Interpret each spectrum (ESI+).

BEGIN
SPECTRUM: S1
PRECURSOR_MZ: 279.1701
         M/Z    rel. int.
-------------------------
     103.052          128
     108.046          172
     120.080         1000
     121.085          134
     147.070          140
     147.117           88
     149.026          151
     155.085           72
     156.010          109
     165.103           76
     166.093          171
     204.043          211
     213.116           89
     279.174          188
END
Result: Likely formula C15H22N2O3 ([M+H]+, ion C15H23N2O3+). RT 2.9 min.

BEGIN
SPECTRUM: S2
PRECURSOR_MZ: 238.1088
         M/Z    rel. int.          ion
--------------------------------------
     103.055          141      C8H7+
     120.081         1000    C8H10N+
     121.081          179
     123.090           56
     124.073           79
     132.081           79    C9H10N+
     149.023           82 C8H5O3+ (loss of C4H11NO)
     152.091           53
     160.046           53
     187.111           55
     194.118           53 C11H16NO2+ (loss of CO2)
     198.964           56
     206.947           69
     216.980          105
END
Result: Likely formula C12H15NO4 ([M+H]+, ion C12H16NO4+). This scan alone may not settle the call. RT 3.1 min.
Candidates for C12H15NO4 [M+H]+, with the chance of each: N-lactoyl-phenylalanine, CC(O)C(=O)NC(Cc1ccccc1)C(=O)O (0.19); something else (0.81)

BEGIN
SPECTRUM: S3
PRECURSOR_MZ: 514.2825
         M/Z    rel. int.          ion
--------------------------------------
     126.022          330  C2H8NO3S+
     183.117          170    C14H15+
     197.131          186    C15H17+
     208.065          209
     209.130          196
     211.149          270
     227.146          478  C13H23OS+
     235.148          293    C18H19+
     253.156          351   C18H21O+
     317.224          440    C24H29+
     335.234         1000   C24H31O+
     336.240          252
     353.245          554  C24H33O2+
     460.248          273
END
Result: Tentatively 7-oxo-taurodeoxycholate, CC(CCC(=O)NCCS(=O)(=O)O)C1CCC2C3C(=O)CC4CC(O)CCC4(C)C3CC(O)C12C (C26H43NO7S, [M+H]+). Class: Steroids and steroid derivatives. RT 4.0 min.
Candidates for C26H43NO7S [M+H]+, with the chance of each: 7-oxo-taurodeoxycholate, CC(CCC(=O)NCCS(=O)(=O)O)C1CCC2C3C(=O)CC4CC(O)CCC4(C)C3CC(O)C12C (0.67); something else (0.33)

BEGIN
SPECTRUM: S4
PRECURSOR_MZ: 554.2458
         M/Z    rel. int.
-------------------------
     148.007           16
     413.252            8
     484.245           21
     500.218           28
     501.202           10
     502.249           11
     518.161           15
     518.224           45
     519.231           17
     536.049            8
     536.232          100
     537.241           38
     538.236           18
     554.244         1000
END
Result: Tentative composition C29H36N3O8+. This scan alone may not settle the call. RT 4.3 min.

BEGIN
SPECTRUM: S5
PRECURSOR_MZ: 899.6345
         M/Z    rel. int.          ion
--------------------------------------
     158.082           24
     201.164           23
     321.258           32
     339.268           97   C24H35O+
     340.270           22
     414.298         1000 C26H40NO3+
     415.301          275
     416.306           43
     432.308          340 C26H42NO4+
     433.312           80
     450.318           23
END
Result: Ion formula C52H87N2O10+; adduct and structure open. This scan alone may not settle the call. RT 5.0 min.

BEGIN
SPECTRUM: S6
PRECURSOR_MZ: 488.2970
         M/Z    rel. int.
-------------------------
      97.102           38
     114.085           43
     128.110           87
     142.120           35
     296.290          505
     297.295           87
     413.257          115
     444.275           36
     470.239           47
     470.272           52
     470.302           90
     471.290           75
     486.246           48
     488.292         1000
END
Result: By mass alone: 97.102 C7H13+. RT 5.2 min.

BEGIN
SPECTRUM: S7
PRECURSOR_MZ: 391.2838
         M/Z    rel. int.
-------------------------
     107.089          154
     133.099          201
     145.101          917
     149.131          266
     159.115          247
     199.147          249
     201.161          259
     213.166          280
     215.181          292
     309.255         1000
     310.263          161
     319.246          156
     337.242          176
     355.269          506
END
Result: Ion formula C24H39O4+; adduct and structure open. This scan alone may not settle the call. RT 5.4 min.

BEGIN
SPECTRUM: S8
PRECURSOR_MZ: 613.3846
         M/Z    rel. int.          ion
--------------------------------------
     120.080          308    C8H10N+
     166.087         1000  C9H12NO2+
     177.102          181 C10H13N2O+
     223.107          519 C11H15N2O3+
     295.237          172 C17H31N2O2+
     319.244          371    C24H31+
     337.250          844
     338.265          188
     366.282          201
     367.286          185
     394.272          581 C26H36NO2+
     395.273          225
     412.281          272
     559.340          170 C31H47N2O7+ (loss of C4H6)
END
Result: Tentative composition C35H53N2O7+. Class: Steroids and steroid derivatives. RT 5.1 min.

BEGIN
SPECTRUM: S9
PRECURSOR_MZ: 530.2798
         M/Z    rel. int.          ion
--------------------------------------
     133.102          281    C10H13+
     147.117          457    C11H15+
     159.115          409    C12H15+
     161.132          404    C12H17+
     213.165          352    C16H21+
     215.181          492
     227.182          300   C14H27S+
     229.162          290  C13H25OS+
     321.254          746    C24H33+
     337.245          307
     339.269          643
     340.267          282 C20H38NOS+
     414.302         1000 C23H44NO3S+
     462.267          824
END
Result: Tentatively glycodeoxycholic acid 3-sulfate, CC(CCC(=O)NCC(=O)O)C1CCC2C3CCC4CC(OS(=O)(=O)O)CCC4(C)C3CC(O)C12C (C26H43NO8S, [M+H]+). RT 4.4 min.
Candidates for C26H43NO8S [M+H]+, with the chance of each: glycodeoxycholic acid 3-sulfate, CC(CCC(=O)NCC(=O)O)C1CCC2C3CCC4CC(OS(=O)(=O)O)CCC4(C)C3CC(O)C12C (0.53); CC(CCC(=O)NCC(=O)O)C1CCC2C3C(O)CC4CC(OS(=O)(=O)O)CCC4(C)C3CCC12C (0.09); glycochenodeoxycholic acid 7-sulfate, CC(CCC(=O)NCC(=O)O)C1CCC2C3C(OS(=O)(=O)O)CC4CC(O)CCC4(C)C3CCC12C (0.05); something else (0.33)

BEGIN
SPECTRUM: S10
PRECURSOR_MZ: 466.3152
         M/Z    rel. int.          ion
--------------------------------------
     158.082          276  C7H12NO3+
     159.116          388    C12H15+
     185.132          233    C14H17+
     199.148          403    C15H19+
     209.132          487    C16H17+
     211.149          290    C16H19+
     213.163          506    C16H21+
     227.143          499   C16H19O+
     227.181          321    C17H23+
     319.238          538
     337.253         1000   C24H33O+
     338.256          281
     412.280          829
     413.287          318 C23H41O6+ (loss of C3H3N)
END
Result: Ion formula C26H44NO6+; adduct and structure open. This scan alone may not settle the call. RT 4.1 min.

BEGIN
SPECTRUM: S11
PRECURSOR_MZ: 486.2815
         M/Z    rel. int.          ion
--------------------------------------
     137.001           24
     177.155           25
     337.258           27  C17H37O6+
     411.246          164
     413.286           35
     450.207           34
     450.259          234
     451.268           75
     468.155           30
     468.272          622 C26H39NNaO5+ (loss of H2O)
     469.226           25
     469.276          162
     470.281           74
     486.282         1000  precursor
END
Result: Likely formula C26H41NO6 ([M+Na]+, ion C26H41NNaO6+). Class: Steroids and steroid derivatives. This scan alone may not settle the call. RT 4.5 min.

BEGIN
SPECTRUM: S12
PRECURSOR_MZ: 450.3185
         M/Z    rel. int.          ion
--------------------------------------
     147.115          173
     158.080          265 C7H12NO3+ (*C(C)CCC(=O)NCC(=O)O)
     161.132          200    C12H17+
     175.147          330    C13H19+
     187.148          183    C14H19+
     201.164          606    C15H21+
     213.161          185
     215.178          366    C16H23+
     229.161          159
     321.255          412    C24H33+
     339.266          750   C24H35O+
     340.271          155
     414.296         1000 C26H40NO3+ (loss of 2 H2O)
     415.302          356
END
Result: [M+H]+ of C26H43NO5, probably Glycoursodeoxycholic acid, CC(CCC(=O)NCC(=O)O)C1CCC2C3C(O)CC4CC(O)CCC4(C)C3CCC12C. Class: Steroids and steroid derivatives. RT 5.0 min.
Candidates for C26H43NO5 [M+H]+, with the chance of each: Glycoursodeoxycholic acid, CC(CCC(=O)NCC(=O)O)C1CCC2C3C(O)CC4CC(O)CCC4(C)C3CCC12C (0.83); glycodeoxycholic acid, CC(CCC(=O)NCC(=O)O)C1CCC2C3CCC4CC(O)CCC4(C)C3CC(O)C12C (0.03); something else (0.14)

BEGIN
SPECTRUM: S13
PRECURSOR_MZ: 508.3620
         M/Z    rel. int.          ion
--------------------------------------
     158.082          166  C7H12NO3+
     199.150          215
     200.129          154 C10H18NO3+
     209.132          341    C16H17+
     211.147          153    C16H19+
     213.163          343    C16H21+
     227.143          356   C16H19O+
     227.178          175    C17H23+
     319.239          507
     320.244          144
     337.251         1000
     338.253          306
     412.283          209 C26H38NO3+ (loss of C3H12O3)
     454.328          423
END
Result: Ion formula C29H50NO6+; adduct and structure open. Class: Steroids and steroid derivatives. RT 5.3 min.

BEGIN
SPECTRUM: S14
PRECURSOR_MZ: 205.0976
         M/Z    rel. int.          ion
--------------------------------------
     115.055          237 C9H7+ (loss of C2H6N2O2)
     117.068          105 C9H9+ (loss of C2H4N2O2)
     118.065         1000 C8H8N+ (*c1c[nH]c2ccccc12)
     119.067          105
     130.064          222 C9H8N+ indolylmethyl (quinolinium)
     132.078          207
     143.076          368
     144.077          343
     146.060          726 C9H8NO+ (loss of C2H5NO)
     159.095          161
     160.076          109 C10H10NO+ (loss of CH3NO)
     170.062          202
     186.032           97
     188.071          295 C11H10NO2+ (loss of NH3)
END
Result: [M+H]+ of C11H12N2O2, probably Tryptophan, NC(Cc1c[nH]c2ccccc12)C(=O)O. This scan alone may not settle the call. RT 1.0 min.
Candidates for C11H12N2O2 [M+H]+, with the chance of each: Tryptophan, NC(Cc1c[nH]c2ccccc12)C(=O)O (0.79); something else (0.21)

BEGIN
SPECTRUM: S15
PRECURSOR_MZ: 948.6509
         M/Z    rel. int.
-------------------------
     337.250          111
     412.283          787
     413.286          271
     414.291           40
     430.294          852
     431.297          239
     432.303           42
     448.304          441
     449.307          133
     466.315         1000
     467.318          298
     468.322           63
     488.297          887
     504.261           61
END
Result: Tentative composition C52H90N3O12+. Another ion of the same compound would help confirm this. RT 4.6 min.

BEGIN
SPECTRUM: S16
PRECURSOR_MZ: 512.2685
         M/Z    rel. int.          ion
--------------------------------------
     126.022          345  C2H8NO3S+
     159.120          112    C9H19S+
     185.133          116    C14H17+
     199.148          294    C15H19+
     208.063          313 C7H14NO4S+
     209.133          304    C16H17+
     213.164          251    C16H21+
     227.144          410   C16H19O+
     227.177          170
     241.194          113    C18H25+
     319.240          318    C24H31+
     335.237          220
     337.251          874   C24H33O+
     462.266         1000
END
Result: Tentative composition C26H42NO7S+. RT 4.2 min.

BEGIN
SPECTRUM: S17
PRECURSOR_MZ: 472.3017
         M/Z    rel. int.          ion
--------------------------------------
     177.157           32
     201.160           32
     203.178           33
     205.164           45
     210.137           30
     229.194           26
     298.263           49
     339.267           28
     397.279           33
     414.307           37
     454.295          121 C26H41NNaO4+ (loss of H2O)
     455.293           26
     470.291           94
     472.301         1000  precursor
END
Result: Tentative composition C26H43NNaO5+. Class: Steroids and steroid derivatives. RT 5.1 min.
Candidates for C26H43NO5 [M+Na]+, with the chance of each: glycodeoxycholic acid, CC(CCC(=O)NCC(=O)O)C1CCC2C3CCC4CC(O)CCC4(C)C3CC(O)C12C (0.22); Glycohyodeoxycholic acid, CC(CCC(=O)NCC(=O)O)C1CCC2C3CC(O)C4CC(O)CCC4(C)C3CCC12C (0.05); something else (0.73)

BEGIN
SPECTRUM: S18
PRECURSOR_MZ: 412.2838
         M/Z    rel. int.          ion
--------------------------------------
     158.079          353
     171.117          397    C13H15+
     185.131          358    C14H17+
     199.150          532
     209.135         1000
     211.146          460
     213.164          484    C16H21+
     225.161          449    C17H21+
     227.142          615   C16H19O+
     227.180          350    C17H23+
     295.239          338    C22H31+
     319.238          527
     337.249          672 C24H33O+ (loss of C2H5NO2)
     412.281          486  precursor
END
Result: Likely formula C26H41NO5 ([M+H-2H2O]+, ion C26H38NO3+). Class: Steroids and steroid derivatives. RT 4.7 min.

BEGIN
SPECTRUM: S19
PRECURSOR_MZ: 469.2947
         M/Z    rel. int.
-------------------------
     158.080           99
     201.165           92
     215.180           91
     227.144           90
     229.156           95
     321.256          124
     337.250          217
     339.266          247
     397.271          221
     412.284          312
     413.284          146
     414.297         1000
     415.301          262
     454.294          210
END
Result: Tentative composition C27H42NaO5+. Another ion of the same compound would help confirm this. Some main peaks are unassigned, so the spectrum may be mixed. RT 5.1 min.

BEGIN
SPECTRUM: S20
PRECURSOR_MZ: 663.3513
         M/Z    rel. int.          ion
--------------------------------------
     136.076          257   C8H10NO+
     171.150          186  C9H19N2O+
     172.147           22
     188.072           74 C11H10NO2+
     199.145          201 C10H19N2O2+
     205.097          113 C11H13N2O2+
     233.124           46 C8H17N4O4+
     261.121           46
     302.148         1000 C16H20N3O3+
     303.152          163
     304.149           30
     465.208           90
     466.215           22
     570.231           38
END
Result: [M+H]+ of C35H46N6O7; probably Tynorphin, CC(C)C(N)C(=O)NC(C(=O)NC(Cc1ccc(O)cc1)C(=O)N1CCCC1C(=O)NC(Cc1c[nH]c2ccccc12)C(=O)O)C(C)C or a near isomer. Class: Polypeptides. RT 3.5 min.
Candidates for C35H46N6O7 [M+H]+, with the chance of each: Tynorphin, CC(C)C(N)C(=O)NC(C(=O)NC(Cc1ccc(O)cc1)C(=O)N1CCCC1C(=O)NC(Cc1c[nH]c2ccccc12)C(=O)O)C(C)C (0.74); something else (0.26)

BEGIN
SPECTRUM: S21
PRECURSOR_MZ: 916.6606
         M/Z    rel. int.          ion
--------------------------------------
     337.252           47   C24H33O+
     339.267           59   C24H35O+
     412.281          145
     413.286           46
     414.299          750
     415.303          204
     430.292           89
     431.298           31
     432.309          170
     433.310           52
     448.301           33
     450.320          162
     451.323           52
     472.302         1000
END
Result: Tentative composition C52H90N3O10+. Another ion of the same compound would help confirm this. RT 5.2 min.

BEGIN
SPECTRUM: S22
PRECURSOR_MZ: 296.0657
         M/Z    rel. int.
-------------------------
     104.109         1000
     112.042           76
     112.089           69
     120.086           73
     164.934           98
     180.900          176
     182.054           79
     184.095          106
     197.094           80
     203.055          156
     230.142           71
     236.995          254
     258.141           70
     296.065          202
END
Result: Tentative composition C8H20KNO6P+. This scan alone may not settle the call. Some main peaks are unassigned, so the spectrum may be mixed. RT 0.3 min.

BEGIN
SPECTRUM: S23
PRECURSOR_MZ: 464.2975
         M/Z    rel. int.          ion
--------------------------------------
     158.080          532  C7H12NO3+
     199.148          326    C15H19+
     209.134          457    C16H17+
     211.151          254
     227.143          542   C16H19O+
     241.156          238   C17H21O+
     317.221          359
     335.232         1000
     336.229          248
     337.257          332  C17H37O6+
     353.250          382  C24H33O2+
     410.264          406
     411.269          301
     428.273          557
END
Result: Likely formula C26H41NO6 ([M+H]+, ion C26H42NO6+). RT 4.4 min.
Candidates for C26H41NO6 [M+H]+, with the chance of each: CC(CCC(=O)NCC(=O)O)C1CCC2C3C(O)CC4CC(=O)CCC4(C)C3CC(O)C12C (in silico) (0.16); something else (0.84)

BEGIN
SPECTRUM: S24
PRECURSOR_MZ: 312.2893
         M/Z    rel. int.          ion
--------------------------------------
     126.094           44
     133.092           50
     136.930           39
     149.019           75
     210.117           46
     250.254           60 C17H32N+ (loss of C2H6O2)
     262.251           95 C18H32N+ (loss of CH6O2)
     264.270          131 C18H34N+ (loss of CH4O2)
     266.281          156
     267.290           41
     276.263          126
     294.280         1000 C19H36NO+ (loss of H2O)
     295.277          123
     312.292          201  precursor
END
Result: Ion formula C19H38NO2+; adduct and structure open. This scan alone may not settle the call. RT 5.3 min.

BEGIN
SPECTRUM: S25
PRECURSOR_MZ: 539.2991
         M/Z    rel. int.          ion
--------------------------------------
     104.108          113
     146.982          155
     184.071           60
     335.250           51
     441.268           36
     441.335          284 C27H46NaO3+ (loss of H2O4S)
     442.331          149
     459.343         1000 C27H48NaO4+ (loss of SO3)
     460.346          264
     461.358           46
     477.345           54
     481.143           42
     481.229          391
     482.238          113
END
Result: Likely formula C27H48O7S ([M+Na]+, ion C27H48NaO7S+). Class: Steroids and steroid derivatives. RT 5.5 min.

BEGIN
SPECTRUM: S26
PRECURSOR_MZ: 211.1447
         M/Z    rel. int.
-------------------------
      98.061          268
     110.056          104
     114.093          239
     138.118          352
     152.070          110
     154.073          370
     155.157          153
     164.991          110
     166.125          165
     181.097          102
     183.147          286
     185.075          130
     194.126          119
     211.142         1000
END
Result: [M+H]+ of C11H18N2O2; a weak lead is Cyclo(proline-leucine), CC(C)CC1NC(=O)C2CCCN2C1=O or something close to it. RT 2.9 min.

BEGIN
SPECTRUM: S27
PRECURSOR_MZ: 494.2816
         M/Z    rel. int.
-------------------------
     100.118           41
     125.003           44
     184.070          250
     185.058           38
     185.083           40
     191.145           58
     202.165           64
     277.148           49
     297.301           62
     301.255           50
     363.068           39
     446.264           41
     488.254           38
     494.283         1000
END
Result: Tentative composition C23H45NO8P+. This scan alone may not settle the call. RT 5.2 min.

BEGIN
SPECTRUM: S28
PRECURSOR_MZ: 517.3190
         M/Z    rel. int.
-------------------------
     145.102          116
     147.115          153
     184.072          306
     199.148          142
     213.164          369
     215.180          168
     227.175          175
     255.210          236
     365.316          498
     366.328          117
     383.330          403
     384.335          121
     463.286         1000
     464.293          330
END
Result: Precursor loses 3 H2O to 463.286. RT 5.5 min.

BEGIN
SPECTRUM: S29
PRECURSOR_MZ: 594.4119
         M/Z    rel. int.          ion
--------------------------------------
     129.102          178  C6H13N2O+
     130.086          167  C6H12NO2+
     147.113          445 C6H15N2O2+
     186.124           82 C8H16N3O2+
     204.134          411 C8H18N3O3+
     319.242           98    C24H31+
     337.248          254 C19H33N2O3+
     540.380          374 C32H50N3O4+ (loss of 3 H2O)
     541.383          163
     558.390          471 C32H52N3O5+ (loss of 2 H2O)
     559.395          112
     576.397          341 C32H54N3O6+ (loss of H2O)
     577.408          106
     594.410         1000  precursor
END
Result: [M+H]+ of C32H55N3O7; a weak lead is CC(CCC(=O)NCC(=O)NC(CCCCN)C(=O)O)C1CCC2C3C(O)CC4CC(O)CCC4(C)C3CC(O)C12C or something close to it. Class: Steroids and steroid derivatives. RT 4.1 min.
Candidates for C32H55N3O7 [M+H]+, with the chance of each: CC(CCC(=O)NCC(=O)NC(CCCCN)C(=O)O)C1CCC2C3C(O)CC4CC(O)CCC4(C)C3CC(O)C12C (0.56); CC(CCC(=O)NCC(=O)NCCCCC(N)C(=O)O)C1CCC2C3C(O)CC4CC(O)CCC4(C)C3CC(O)C12C (0.15); something else (0.29)

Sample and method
Source given for the study: animalia
MS platform: maXis
Preparation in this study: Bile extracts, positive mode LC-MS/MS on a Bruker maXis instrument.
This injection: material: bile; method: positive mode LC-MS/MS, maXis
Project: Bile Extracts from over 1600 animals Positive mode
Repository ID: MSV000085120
